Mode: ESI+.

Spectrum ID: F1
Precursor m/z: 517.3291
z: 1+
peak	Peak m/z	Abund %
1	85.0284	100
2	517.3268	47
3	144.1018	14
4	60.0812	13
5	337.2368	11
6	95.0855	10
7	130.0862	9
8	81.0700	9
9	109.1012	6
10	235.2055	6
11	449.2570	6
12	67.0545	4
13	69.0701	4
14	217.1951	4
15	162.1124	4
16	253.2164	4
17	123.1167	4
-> Tentative formulas, best first: C26H49N2O6S+, score 0.37. By mass alone: 144.1018 C7H14NO2+, 130.0862 C6H12NO2+, 109.1012 C8H13+, 95.0855 C7H11+, 85.0284 C4H5O2+, 81.0700 C6H9+, 60.0812 C3H10N+. Often a marker: 85.0284 (the acylcarnitine marker); isomers are possible. Eluted at 5.6 min.

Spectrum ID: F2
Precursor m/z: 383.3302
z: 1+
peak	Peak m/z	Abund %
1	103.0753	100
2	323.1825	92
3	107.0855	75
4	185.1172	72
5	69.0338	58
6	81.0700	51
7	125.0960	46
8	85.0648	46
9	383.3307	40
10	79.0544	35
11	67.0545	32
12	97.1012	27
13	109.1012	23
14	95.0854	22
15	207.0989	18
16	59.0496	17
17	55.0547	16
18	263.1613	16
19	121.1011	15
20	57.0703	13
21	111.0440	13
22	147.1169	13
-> The ion is C27H43O+. Likely class: Steroids and steroid derivatives. Estimated probability 0.90. Eluted at 5.6 min.
Peak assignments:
m/z 55.0547 C4H7+
m/z 57.0703 C4H9+
m/z 59.0496 C3H7O+
m/z 67.0545 C5H7+
m/z 69.0338 C4H5O+
m/z 79.0544 C6H7+
m/z 81.0700 C6H9+
m/z 85.0648 C5H9O+
m/z 95.0854 C7H11+
m/z 97.1012 C7H13+
m/z 107.0855 C8H11+
m/z 109.1012 C8H13+
m/z 121.1011 C9H13+
m/z 125.0960 C8H13O+
m/z 147.1169 C11H15+
m/z 383.3307 C27H43O+ precursor

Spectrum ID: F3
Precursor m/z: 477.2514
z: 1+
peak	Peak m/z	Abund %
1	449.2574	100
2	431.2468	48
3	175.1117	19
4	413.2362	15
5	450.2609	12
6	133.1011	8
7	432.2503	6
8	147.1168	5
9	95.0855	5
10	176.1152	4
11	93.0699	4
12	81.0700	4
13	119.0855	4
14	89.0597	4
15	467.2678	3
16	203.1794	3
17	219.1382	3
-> Tentative formulas, best first: C25H38N2O5P+, score 0.12. Mass differences fit CO to 449.2574, CH2O2 to 431.2468, CH2O2 + H2O to 413.2362. Eluted at 5.6 min.

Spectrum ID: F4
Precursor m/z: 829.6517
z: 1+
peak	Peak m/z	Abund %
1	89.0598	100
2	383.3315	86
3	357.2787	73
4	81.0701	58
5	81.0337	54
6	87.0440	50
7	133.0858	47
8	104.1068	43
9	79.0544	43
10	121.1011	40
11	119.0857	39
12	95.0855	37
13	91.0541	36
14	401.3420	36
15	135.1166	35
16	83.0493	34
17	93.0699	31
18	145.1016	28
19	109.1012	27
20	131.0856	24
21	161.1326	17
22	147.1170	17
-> By mass alone: 161.1326 C12H17+, 147.1170 C11H15+, 145.1016 C11H13+, 135.1166 C10H15+, 131.0856 C10H11+, 121.1011 C9H13+, 119.0857 C9H11+, 109.1012 C8H13+, 104.1068 C5H14NO+, 95.0855 C7H11+, 93.0699 C7H9+, 91.0541 C7H7+, 89.0598 C4H9O2+, 87.0440 C4H7O2+, 83.0493 C5H7O+, 81.0701 C6H9+, 81.0337 C5H5O+, 79.0544 C6H7+. Often a marker: 104.1068 (choline), 91.0541 (benzyl or tropylium), 89.0598 (polyethylene glycol unit); isomers are possible. Eluted at 5.6 min.

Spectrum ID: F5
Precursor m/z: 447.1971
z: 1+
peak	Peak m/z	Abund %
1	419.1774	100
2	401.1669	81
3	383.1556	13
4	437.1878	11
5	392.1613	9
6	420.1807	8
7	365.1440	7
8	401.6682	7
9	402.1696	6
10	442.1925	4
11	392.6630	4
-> Tentative formulas, best first: C19H31N2O10+, score 0.25. Eluted at 5.6 min.

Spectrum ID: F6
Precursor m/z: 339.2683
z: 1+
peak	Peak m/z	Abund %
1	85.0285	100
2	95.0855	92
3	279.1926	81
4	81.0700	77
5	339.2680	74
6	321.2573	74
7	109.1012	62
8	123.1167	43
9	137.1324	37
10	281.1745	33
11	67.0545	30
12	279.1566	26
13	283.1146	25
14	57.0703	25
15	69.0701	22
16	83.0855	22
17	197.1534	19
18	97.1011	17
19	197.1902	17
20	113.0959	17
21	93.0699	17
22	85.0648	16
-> Tentative composition C24H35O+. This scan alone may not settle the call. Estimated probability 0.82. Eluted at 5.6 min.
Peak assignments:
m/z 57.0703 C4H9+
m/z 67.0545 C5H7+
m/z 69.0701 C5H9+
m/z 81.0700 C6H9+
m/z 83.0855 C6H11+
m/z 85.0648 C5H9O+
m/z 93.0699 C7H9+
m/z 95.0855 C7H11+
m/z 97.1011 C7H13+
m/z 109.1012 C8H13+
m/z 113.0959 C7H13O+
m/z 123.1167 C9H15+
m/z 137.1324 C10H17+
m/z 197.1902 C13H25O+ (C11H10 lost)
m/z 321.2573 C24H33+ (H2O lost)
m/z 339.2680 C24H35O+ precursor

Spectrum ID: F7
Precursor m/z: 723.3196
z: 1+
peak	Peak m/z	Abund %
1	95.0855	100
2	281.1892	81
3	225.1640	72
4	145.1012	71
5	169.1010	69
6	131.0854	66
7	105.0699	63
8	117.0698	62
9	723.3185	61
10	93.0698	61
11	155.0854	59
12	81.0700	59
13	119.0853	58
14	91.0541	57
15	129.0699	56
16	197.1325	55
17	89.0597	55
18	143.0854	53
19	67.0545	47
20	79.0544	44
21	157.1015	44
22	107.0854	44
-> Ion C34H52NaO15+, likely [M+Na]+ of C34H52O15; structure open. Another ion of the same compound would help confirm this. Estimated probability 0.81. Eluted at 5.6 min.
Peak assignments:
m/z 67.0545 C5H7+
m/z 79.0544 C6H7+
m/z 81.0700 C6H9+
m/z 89.0597 C4H9O2+
m/z 91.0541 C7H7+
m/z 93.0698 C7H9+
m/z 95.0855 C7H11+
m/z 105.0699 C8H9+
m/z 107.0854 C8H11+
m/z 117.0698 C9H9+
m/z 119.0853 C9H11+
m/z 129.0699 C10H9+
m/z 131.0854 C10H11+
m/z 143.0854 C11H11+
m/z 145.1012 C11H13+
m/z 155.0854 C12H11+
m/z 157.1015 C12H13+
m/z 169.1010 C13H13+
m/z 197.1325 C15H17+
m/z 225.1640 C17H21+
m/z 281.1892 C20H25O+
m/z 723.3185 C34H52NaO15+ precursor

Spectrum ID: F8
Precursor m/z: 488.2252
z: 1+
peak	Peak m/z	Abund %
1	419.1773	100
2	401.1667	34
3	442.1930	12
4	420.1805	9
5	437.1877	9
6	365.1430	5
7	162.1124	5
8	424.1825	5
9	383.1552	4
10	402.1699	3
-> Tentative formulas, best first: C19H39NO11P+, score 0.19. By mass alone: 162.1124 C7H16NO3+. Eluted at 5.6 min.

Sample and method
Species: Homo sapiens
MS platform: Q Exactive
Study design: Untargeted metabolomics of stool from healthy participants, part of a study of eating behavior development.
Material: stool
Method: C18 RP-UHPLC, Q Exactive, positive mode
Clinical group: healthy
Extract: ethanol-water (9:1)
Project: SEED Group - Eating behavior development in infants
